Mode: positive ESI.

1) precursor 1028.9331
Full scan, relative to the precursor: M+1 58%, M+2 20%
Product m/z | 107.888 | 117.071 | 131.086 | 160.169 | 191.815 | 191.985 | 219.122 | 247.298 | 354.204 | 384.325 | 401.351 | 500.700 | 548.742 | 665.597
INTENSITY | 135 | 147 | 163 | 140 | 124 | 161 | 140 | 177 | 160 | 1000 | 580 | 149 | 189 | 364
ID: Small ions: 160.169 C9H22NO+, 131.086 C10H11+, 117.071 C9H9+. Elutes at 15.4 min.

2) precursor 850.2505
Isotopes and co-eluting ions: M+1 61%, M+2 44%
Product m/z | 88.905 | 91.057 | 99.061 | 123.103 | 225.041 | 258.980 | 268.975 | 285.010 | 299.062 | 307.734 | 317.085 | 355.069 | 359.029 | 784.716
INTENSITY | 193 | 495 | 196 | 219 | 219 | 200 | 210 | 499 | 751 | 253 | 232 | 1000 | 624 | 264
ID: Reads as siloxane background ion. A better scan would help confirm this. Elutes at 15.5 min.

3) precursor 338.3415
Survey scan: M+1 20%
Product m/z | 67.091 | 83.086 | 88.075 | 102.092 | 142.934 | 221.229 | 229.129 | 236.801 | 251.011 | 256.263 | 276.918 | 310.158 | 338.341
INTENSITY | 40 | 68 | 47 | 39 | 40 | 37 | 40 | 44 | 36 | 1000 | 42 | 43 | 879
assignment | - | C6H11+ | C4H10NO+ | - | - | - | - | - | - | C16H34NO+ | - | - | C22H44NO+ precursor
ID: Likely N-cyclohexylhexadecanamide, CCCCCCCCCCCCCCCC(=O)NC1CCCCC1 or a close isomer (C22H43NO, [M+H]+). Class: Fatty Acyls. Elutes at 15.5 min.
Chance of each structure for C22H43NO [M+H]+: N-cyclohexylhexadecanamide, CCCCCCCCCCCCCCCC(=O)NC1CCCCC1: 72%; something else: 28%

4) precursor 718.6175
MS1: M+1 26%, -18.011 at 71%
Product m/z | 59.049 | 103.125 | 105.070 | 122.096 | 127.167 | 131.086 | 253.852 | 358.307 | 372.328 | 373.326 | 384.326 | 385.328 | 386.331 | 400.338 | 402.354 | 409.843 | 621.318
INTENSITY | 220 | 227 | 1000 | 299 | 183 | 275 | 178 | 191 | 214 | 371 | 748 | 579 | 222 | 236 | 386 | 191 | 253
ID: Small ions: 131.086 C10H11+, 122.096 C8H12N+, 105.070 C8H9+, 59.049 C3H7O+. Elutes at 15.8 min.

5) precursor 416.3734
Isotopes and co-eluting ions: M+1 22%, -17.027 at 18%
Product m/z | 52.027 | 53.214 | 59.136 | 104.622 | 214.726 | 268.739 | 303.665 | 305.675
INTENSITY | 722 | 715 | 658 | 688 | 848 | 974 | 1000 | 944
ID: Ion formula probably C24H50NO4+. Much of the strong signal is not assigned to this ion. Elutes at 16.0 min.

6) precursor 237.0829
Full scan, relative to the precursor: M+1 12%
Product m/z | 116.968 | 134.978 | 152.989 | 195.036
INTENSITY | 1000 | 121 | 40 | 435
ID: Reads as calcium adduct ion (CaC8H21O3S+). Elutes at 16.1 min.

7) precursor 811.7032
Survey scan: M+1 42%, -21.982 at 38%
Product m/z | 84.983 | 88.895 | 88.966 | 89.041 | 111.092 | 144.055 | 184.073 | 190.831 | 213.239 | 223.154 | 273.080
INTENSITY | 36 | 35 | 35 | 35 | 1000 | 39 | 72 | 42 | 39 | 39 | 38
assignment | - | - | - | - | C6H11N2+ | - | C5H15NO4P+ | - | - | - | -
ID: Tentatively the lipid SM 43:1;O2 (C48H97N2O6P, [M+H-H2O]+). Elutes at 16.1 min.

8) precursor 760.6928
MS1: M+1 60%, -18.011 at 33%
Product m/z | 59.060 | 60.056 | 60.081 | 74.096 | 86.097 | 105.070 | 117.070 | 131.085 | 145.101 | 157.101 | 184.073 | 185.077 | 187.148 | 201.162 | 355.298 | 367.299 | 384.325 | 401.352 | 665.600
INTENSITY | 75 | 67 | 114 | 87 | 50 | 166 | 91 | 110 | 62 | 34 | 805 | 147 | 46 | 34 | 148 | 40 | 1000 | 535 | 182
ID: Small ions: 145.101 C11H13+, 131.085 C10H11+, 117.070 C9H9+, 105.070 C8H9+, 74.096 C4H12N+, 60.081 C3H10N+, 59.060 C2H7N2+. Elutes at 16.8 min.

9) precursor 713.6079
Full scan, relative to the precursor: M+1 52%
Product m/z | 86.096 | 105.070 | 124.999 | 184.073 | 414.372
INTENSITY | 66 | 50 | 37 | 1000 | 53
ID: Small ions: 105.070 C8H9+, 86.096 C5H12N+. Elutes at 17.1 min.

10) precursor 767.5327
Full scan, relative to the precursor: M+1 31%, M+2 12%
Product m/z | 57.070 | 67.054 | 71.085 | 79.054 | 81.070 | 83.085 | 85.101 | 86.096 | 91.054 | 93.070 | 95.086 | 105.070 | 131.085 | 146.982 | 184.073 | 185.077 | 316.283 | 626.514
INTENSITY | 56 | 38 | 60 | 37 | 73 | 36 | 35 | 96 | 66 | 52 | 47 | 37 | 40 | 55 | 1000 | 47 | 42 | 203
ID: Precursor loses C2H8NO4P to 626.514. Small ions: 93.070 C7H9+, 91.054 C7H7+, 86.096 C5H12N+, 81.070 C6H9+, 71.085 C5H11+, 57.070 C4H9+. Elutes at 17.4 min.

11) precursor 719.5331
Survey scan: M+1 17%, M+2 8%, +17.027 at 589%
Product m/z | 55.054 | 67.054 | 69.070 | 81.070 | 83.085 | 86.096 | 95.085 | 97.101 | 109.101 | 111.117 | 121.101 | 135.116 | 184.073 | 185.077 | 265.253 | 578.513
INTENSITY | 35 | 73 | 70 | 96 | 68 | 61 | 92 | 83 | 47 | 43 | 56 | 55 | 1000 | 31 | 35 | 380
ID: Formula candidates: C38H76N2O8P+ 0.44. Precursor loses C2H8NO4P to 578.513. Small ions: 135.116 C10H15+, 121.101 C9H13+, 97.101 C7H13+, 95.085 C7H11+, 86.096 C5H12N+, 83.085 C6H11+, 81.070 C6H9+, 69.070 C5H9+, 67.054 C5H7+. Elutes at 17.6 min.

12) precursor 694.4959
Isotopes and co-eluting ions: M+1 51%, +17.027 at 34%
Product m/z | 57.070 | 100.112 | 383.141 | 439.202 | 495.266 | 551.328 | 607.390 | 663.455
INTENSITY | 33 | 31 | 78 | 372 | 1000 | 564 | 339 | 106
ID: Formula candidates: C43H69NO4P+ 0.19. Precursor loses CH5N to 663.455. Elutes at 17.9 min.

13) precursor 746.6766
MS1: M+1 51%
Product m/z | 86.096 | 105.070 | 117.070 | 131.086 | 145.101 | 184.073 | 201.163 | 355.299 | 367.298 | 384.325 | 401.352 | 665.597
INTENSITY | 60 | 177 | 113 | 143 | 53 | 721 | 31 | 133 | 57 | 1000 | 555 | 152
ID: Formula candidates: C44H93NO5P+ 0.21. Small ions: 145.101 C11H13+, 131.086 C10H11+, 117.070 C9H9+, 105.070 C8H9+, 86.096 C5H12N+. Elutes at 18.0 min.

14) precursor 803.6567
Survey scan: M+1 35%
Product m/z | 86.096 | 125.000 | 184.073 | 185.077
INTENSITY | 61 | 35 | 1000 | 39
assignment | C5H12N+ | - | C5H15NO4P+ | -
ID: Ion formula probably C45H92N2O7P+. Elutes at 18.4 min.

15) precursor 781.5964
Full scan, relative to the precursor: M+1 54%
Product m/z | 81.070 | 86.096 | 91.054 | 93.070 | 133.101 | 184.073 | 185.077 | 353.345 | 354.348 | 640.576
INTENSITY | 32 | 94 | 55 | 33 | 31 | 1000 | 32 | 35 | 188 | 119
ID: Precursor loses C2H8NO4P to 640.576. Small ions: 91.054 C7H7+, 86.096 C5H12N+. Elutes at 18.6 min.

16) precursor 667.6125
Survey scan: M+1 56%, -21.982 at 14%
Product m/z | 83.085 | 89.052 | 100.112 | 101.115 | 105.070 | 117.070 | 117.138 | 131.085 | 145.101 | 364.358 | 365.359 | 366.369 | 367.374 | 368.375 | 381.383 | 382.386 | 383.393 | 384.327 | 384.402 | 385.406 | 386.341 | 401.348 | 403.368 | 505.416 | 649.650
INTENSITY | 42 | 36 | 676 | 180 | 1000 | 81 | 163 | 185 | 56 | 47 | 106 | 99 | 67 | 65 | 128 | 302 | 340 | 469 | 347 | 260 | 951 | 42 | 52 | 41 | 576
assignment | C6H11+ | - | C6H14N+ | - | C8H9+ | C9H9+ | C6H17N2+ | C10H11+ | C11H13+ | C24H46NO+ | - | - | - | - | C24H49N2O+ | - | - | C26H42NO+ | - | - | C26H44NO+ | - | C26H47N2O+ | - | -
ID: Ion formula probably C44H79N2O2+. This ion alone may not settle the call. Elutes at 18.6 min.

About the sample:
Species: Homo sapiens
Mass spectrometer: Thermo Q Exactive Orbitrap
Preparation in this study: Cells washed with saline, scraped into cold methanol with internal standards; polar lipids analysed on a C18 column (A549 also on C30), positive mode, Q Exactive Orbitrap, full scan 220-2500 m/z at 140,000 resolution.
Sample: material: lung cancer cells; genotype: wild type; time: 24 hours; method: reversed phase C30, positive mode; strain: A549
Dataset: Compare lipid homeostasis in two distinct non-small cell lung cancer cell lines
